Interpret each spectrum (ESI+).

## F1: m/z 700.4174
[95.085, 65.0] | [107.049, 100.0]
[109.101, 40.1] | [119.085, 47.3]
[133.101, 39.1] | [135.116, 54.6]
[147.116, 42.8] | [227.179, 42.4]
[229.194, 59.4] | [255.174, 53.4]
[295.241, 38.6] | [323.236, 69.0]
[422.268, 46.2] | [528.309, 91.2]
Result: Formula candidates: C43H58NO7+ 0.24. By mass alone: 135.116 C10H15+, 119.085 C9H11+, 109.101 C8H13+, 107.049 C7H7O+, 95.085 C7H11+. Eluted at 528 s.

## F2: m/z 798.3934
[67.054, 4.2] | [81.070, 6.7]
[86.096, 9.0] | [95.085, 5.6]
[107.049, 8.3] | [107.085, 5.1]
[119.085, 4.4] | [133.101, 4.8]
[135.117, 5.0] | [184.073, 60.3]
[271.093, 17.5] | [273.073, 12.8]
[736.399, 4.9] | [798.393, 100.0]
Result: By mass alone: 135.117 C10H15+, 119.085 C9H11+, 107.085 C8H11+, 107.049 C7H7O+, 95.085 C7H11+, 86.096 C5H12N+, 81.070 C6H9+, 67.054 C5H7+. Eluted at 550 s.

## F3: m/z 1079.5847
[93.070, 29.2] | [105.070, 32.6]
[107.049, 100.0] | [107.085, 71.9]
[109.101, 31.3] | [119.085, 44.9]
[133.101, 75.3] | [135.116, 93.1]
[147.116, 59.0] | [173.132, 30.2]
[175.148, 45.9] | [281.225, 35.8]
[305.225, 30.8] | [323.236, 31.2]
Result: By mass alone: 173.132 C13H17+, 135.116 C10H15+, 119.085 C9H11+, 109.101 C8H13+, 107.085 C8H11+, 107.049 C7H7O+, 105.070 C8H9+, 93.070 C7H9+. Eluted at 521 s.

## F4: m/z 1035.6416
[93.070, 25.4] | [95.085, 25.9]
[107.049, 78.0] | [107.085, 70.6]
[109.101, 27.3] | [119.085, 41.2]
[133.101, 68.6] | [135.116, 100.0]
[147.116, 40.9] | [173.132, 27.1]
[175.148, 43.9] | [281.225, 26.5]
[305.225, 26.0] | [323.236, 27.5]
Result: By mass alone: 173.132 C13H17+, 135.116 C10H15+, 119.085 C9H11+, 109.101 C8H13+, 107.085 C8H11+, 107.049 C7H7O+, 95.085 C7H11+, 93.070 C7H9+. Eluted at 533 s.

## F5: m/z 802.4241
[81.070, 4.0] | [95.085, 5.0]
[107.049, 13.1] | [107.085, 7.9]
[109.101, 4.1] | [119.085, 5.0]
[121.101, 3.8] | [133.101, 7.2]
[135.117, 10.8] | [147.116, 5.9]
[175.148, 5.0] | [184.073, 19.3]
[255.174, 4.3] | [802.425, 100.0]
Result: By mass alone: 135.117 C10H15+, 119.085 C9H11+, 109.101 C8H13+, 107.085 C8H11+, 107.049 C7H7O+, 95.085 C7H11+, 81.070 C6H9+. Eluted at 520 s.

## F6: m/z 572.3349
[81.070, 9.0] [C6H9+] | [95.085, 19.8] [C7H11+]
[107.049, 29.1] [C7H7O+] | [109.101, 7.5] [C8H13+]
[133.101, 12.3] | [135.116, 8.0] [C10H15+]
[189.054, 10.1] [C11H9O3+] | [191.070, 100.0] [C11H11O3+]
[255.174, 13.5] [C18H23O+] | [289.104, 6.9] [C14H18NaO5+]
[305.225, 22.8] [C23H29+] | [323.236, 29.9] [C23H31O+]
[356.148, 7.8] [C20H22NO5+] | [572.336, 11.7] [C34H47NNaO5+ (precursor)]
Result: Ion formula probably C34H47NNaO5+. This ion alone may not settle the call. Eluted at 522 s.

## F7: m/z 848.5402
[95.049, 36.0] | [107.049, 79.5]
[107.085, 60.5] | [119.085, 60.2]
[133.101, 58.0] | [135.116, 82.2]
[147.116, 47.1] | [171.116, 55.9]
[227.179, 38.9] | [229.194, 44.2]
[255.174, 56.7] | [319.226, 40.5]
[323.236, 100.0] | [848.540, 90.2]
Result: By mass alone: 171.116 C13H15+, 135.116 C10H15+, 119.085 C9H11+, 107.085 C8H11+, 107.049 C7H7O+, 95.049 C6H7O+. Eluted at 532 s.

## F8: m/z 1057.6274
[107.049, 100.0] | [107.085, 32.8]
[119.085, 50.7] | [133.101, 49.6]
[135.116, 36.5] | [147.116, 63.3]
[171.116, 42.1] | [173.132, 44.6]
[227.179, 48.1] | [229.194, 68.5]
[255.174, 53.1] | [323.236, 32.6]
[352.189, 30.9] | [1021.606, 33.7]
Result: Mass differences fit 2 H2O to 1021.606. By mass alone: 173.132 C13H17+, 171.116 C13H15+, 135.116 C10H15+, 119.085 C9H11+, 107.085 C8H11+, 107.049 C7H7O+. Eluted at 544 s.

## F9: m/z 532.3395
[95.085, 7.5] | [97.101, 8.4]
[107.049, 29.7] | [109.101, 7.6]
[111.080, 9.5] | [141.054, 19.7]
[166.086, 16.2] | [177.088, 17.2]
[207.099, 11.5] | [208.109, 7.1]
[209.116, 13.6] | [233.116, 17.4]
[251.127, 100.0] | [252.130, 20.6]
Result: By mass alone: 141.054 C7H9O3+, 111.080 C7H11O+, 109.101 C8H13+, 107.049 C7H7O+, 97.101 C7H13+, 95.085 C7H11+. Eluted at 536 s.

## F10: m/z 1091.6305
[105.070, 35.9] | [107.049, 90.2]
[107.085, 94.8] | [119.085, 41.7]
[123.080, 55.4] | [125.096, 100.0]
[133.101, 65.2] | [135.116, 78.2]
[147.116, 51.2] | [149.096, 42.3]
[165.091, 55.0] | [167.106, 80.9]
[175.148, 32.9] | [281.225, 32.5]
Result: By mass alone: 149.096 C10H13O+, 135.116 C10H15+, 125.096 C8H13O+, 123.080 C8H11O+, 119.085 C9H11+, 107.085 C8H11+, 107.049 C7H7O+, 105.070 C8H9+. Eluted at 539 s.

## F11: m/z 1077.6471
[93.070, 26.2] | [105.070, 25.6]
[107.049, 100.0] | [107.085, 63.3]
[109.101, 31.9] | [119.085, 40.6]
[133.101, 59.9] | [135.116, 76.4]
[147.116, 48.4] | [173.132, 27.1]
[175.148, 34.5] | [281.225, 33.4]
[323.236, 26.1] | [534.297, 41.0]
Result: By mass alone: 173.132 C13H17+, 135.116 C10H15+, 119.085 C9H11+, 109.101 C8H13+, 107.085 C8H11+, 107.049 C7H7O+, 105.070 C8H9+, 93.070 C7H9+. Eluted at 520 s.

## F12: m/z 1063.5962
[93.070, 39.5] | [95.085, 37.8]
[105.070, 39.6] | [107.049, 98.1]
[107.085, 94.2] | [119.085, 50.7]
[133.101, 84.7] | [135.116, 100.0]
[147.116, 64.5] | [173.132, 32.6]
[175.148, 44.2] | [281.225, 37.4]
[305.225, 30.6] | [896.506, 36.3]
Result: By mass alone: 173.132 C13H17+, 135.116 C10H15+, 119.085 C9H11+, 107.085 C8H11+, 107.049 C7H7O+, 105.070 C8H9+, 95.085 C7H11+, 93.070 C7H9+. Eluted at 527 s.

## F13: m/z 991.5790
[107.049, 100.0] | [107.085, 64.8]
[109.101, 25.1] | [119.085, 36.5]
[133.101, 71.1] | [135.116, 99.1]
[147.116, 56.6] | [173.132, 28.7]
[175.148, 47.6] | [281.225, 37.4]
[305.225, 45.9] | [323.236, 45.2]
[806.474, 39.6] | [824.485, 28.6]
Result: By mass alone: 173.132 C13H17+, 135.116 C10H15+, 119.085 C9H11+, 109.101 C8H13+, 107.085 C8H11+, 107.049 C7H7O+. Eluted at 525 s.

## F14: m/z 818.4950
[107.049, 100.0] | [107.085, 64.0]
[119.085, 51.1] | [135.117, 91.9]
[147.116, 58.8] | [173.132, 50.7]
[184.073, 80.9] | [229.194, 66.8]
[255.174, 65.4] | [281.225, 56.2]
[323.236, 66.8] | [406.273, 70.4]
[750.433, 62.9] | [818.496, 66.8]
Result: Mass differences fit C5H8 to 750.433. By mass alone: 173.132 C13H17+, 135.117 C10H15+, 119.085 C9H11+, 107.085 C8H11+, 107.049 C7H7O+. Eluted at 522 s.

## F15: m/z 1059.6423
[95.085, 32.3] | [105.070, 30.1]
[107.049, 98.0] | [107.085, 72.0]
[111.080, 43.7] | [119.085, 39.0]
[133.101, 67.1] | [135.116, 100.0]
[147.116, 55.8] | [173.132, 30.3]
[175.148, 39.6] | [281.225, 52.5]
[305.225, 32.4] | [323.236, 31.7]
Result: By mass alone: 173.132 C13H17+, 135.116 C10H15+, 119.085 C9H11+, 111.080 C7H11O+, 107.085 C8H11+, 107.049 C7H7O+, 105.070 C8H9+, 95.085 C7H11+. Eluted at 523 s.

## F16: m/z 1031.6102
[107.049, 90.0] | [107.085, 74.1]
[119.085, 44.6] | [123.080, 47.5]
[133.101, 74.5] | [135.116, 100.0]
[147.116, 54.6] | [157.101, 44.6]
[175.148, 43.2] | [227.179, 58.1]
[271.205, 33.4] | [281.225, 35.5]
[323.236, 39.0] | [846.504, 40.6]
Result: By mass alone: 157.101 C12H13+, 135.116 C10H15+, 123.080 C8H11O+, 119.085 C9H11+, 107.085 C8H11+, 107.049 C7H7O+. Eluted at 536 s.

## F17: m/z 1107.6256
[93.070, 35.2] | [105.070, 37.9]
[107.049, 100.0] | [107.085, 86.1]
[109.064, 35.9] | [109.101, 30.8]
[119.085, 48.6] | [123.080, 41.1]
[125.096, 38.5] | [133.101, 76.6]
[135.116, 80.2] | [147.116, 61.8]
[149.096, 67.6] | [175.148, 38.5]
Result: By mass alone: 149.096 C10H13O+, 135.116 C10H15+, 125.096 C8H13O+, 123.080 C8H11O+, 119.085 C9H11+, 109.101 C8H13+, 109.064 C7H9O+, 107.085 C8H11+, 107.049 C7H7O+, 105.070 C8H9+, 93.070 C7H9+. Eluted at 538 s.

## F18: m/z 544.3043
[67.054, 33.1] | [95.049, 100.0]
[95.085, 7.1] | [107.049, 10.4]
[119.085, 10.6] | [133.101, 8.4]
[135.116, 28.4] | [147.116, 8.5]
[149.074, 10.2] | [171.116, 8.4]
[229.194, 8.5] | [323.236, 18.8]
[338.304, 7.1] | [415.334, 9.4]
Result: Formula candidates: C34H42NO5+ 0.72. Under C34H42NO5+: fragment formulas: 323.236 C23H31O+, 229.194 C17H25+, 171.116 C13H15+, 135.116 C10H15+, 119.085 C9H11+, 107.049 C7H7O+, 95.085 C7H11+, 95.049 C6H7O+, 67.054 C5H7+. Eluted at 528 s.

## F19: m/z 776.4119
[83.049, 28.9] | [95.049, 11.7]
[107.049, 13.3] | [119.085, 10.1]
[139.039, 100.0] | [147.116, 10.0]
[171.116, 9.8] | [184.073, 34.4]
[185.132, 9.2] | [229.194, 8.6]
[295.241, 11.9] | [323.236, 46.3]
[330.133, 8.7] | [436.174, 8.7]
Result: By mass alone: 171.116 C13H15+, 139.039 C7H7O3+, 119.085 C9H11+, 107.049 C7H7O+, 95.049 C6H7O+, 83.049 C5H7O+. Eluted at 549 s.

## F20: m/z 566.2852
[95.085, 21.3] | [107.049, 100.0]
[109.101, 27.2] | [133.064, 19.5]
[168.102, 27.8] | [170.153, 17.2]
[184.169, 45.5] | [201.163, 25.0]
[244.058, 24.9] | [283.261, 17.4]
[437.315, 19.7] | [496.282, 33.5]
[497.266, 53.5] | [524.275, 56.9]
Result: Mass differences fit C2H2O to 524.275. By mass alone: 170.153 C10H20NO+, 168.102 C9H14NO2+, 109.101 C8H13+, 107.049 C7H7O+, 95.085 C7H11+. Eluted at 528 s.

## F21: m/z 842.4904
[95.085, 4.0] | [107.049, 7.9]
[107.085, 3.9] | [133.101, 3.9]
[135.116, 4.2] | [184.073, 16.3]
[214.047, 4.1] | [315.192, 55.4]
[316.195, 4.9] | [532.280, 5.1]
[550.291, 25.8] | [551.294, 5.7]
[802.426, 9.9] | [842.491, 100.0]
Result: By mass alone: 135.116 C10H15+, 107.085 C8H11+, 107.049 C7H7O+, 95.085 C7H11+. Eluted at 537 s.

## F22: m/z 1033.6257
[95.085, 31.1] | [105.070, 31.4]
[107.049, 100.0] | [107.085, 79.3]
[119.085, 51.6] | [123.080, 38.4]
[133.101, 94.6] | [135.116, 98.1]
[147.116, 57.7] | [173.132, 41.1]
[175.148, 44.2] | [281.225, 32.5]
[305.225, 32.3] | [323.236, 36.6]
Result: By mass alone: 173.132 C13H17+, 135.116 C10H15+, 123.080 C8H11O+, 119.085 C9H11+, 107.085 C8H11+, 107.049 C7H7O+, 105.070 C8H9+, 95.085 C7H11+. Eluted at 522 s.

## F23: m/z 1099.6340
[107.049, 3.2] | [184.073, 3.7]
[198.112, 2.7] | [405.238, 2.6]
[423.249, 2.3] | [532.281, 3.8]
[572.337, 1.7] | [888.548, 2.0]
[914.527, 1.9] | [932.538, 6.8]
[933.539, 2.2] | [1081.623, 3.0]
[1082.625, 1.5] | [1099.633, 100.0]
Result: Mass differences fit H2O to 1081.623. By mass alone: 107.049 C7H7O+. Eluted at 535 s.

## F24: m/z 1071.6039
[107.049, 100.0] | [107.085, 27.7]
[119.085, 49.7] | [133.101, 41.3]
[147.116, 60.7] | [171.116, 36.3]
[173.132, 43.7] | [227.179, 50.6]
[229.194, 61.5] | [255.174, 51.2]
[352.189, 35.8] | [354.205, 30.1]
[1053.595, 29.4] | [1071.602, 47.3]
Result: Mass differences fit H2O to 1053.595. By mass alone: 173.132 C13H17+, 171.116 C13H15+, 119.085 C9H11+, 107.085 C8H11+, 107.049 C7H7O+. Eluted at 548 s.

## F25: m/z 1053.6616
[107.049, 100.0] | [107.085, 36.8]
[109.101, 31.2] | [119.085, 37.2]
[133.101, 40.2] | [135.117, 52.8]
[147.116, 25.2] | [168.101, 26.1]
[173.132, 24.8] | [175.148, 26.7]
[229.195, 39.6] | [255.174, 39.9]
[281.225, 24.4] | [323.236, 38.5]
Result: By mass alone: 173.132 C13H17+, 135.117 C10H15+, 119.085 C9H11+, 109.101 C8H13+, 107.085 C8H11+, 107.049 C7H7O+. Eluted at 545 s.

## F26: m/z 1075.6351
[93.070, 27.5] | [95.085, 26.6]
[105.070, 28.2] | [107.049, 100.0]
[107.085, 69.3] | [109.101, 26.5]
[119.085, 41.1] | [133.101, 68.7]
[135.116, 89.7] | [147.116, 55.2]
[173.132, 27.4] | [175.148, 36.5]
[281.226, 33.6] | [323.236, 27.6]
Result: By mass alone: 173.132 C13H17+, 135.116 C10H15+, 119.085 C9H11+, 109.101 C8H13+, 107.085 C8H11+, 107.049 C7H7O+, 105.070 C8H9+, 95.085 C7H11+, 93.070 C7H9+. Eluted at 522 s.

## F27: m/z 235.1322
[147.116, 10.3] | [157.101, 15.0] [C12H13+]
[159.116, 17.3] [C12H15+] | [161.096, 16.4] [C11H13O+]
[175.075, 18.7] [C11H11O2+] | [175.111, 19.4] [C12H15O+]
[179.106, 12.8] [C11H15O2+] | [185.096, 12.1] [C13H13O+]
[189.091, 18.7] [C12H13O2+] | [189.127, 15.5] [C13H17O+]
[191.070, 48.9] [C11H11O3+] | [203.106, 11.1] [C13H15O2+]
[217.085, 55.5] | [235.132, 100.0] [C14H19O3+ (precursor)]
Result: Composition C14H19O3+; not identified further. Eluted at 529 s.
Structure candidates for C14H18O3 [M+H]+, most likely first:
  Phomenin B, CC=C(C)C=C(C)c1cc(OC)c(C)c(=O)o1 (11%)
  CC=C(C)C=C(C)c1oc(=O)cc(OC)c1C (7%)
  none of these (82%)

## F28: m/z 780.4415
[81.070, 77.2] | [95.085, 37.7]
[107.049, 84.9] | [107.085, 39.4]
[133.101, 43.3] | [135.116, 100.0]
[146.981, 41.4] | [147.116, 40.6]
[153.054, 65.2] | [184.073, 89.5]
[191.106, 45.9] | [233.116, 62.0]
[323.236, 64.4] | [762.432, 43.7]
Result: Mass differences fit H2O to 762.432. By mass alone: 153.054 C8H9O3+, 135.116 C10H15+, 107.085 C8H11+, 107.049 C7H7O+, 95.085 C7H11+, 81.070 C6H9+. Eluted at 536 s.

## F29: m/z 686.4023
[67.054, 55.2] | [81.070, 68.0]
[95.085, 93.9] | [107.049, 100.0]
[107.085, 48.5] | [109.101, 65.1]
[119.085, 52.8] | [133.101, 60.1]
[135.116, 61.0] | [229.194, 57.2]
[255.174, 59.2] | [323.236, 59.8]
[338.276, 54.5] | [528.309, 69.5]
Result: Formula candidates: C42H56NO7+ 0.44. By mass alone: 135.116 C10H15+, 119.085 C9H11+, 109.101 C8H13+, 107.085 C8H11+, 107.049 C7H7O+, 95.085 C7H11+, 81.070 C6H9+, 67.054 C5H7+. Eluted at 518 s.

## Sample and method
Sample origin: Alternaria
Instrument: Q Exactive
This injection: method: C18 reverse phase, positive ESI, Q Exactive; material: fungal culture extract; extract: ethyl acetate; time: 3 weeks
Title: Chemical and Genetic Fungal Diversity
Accession: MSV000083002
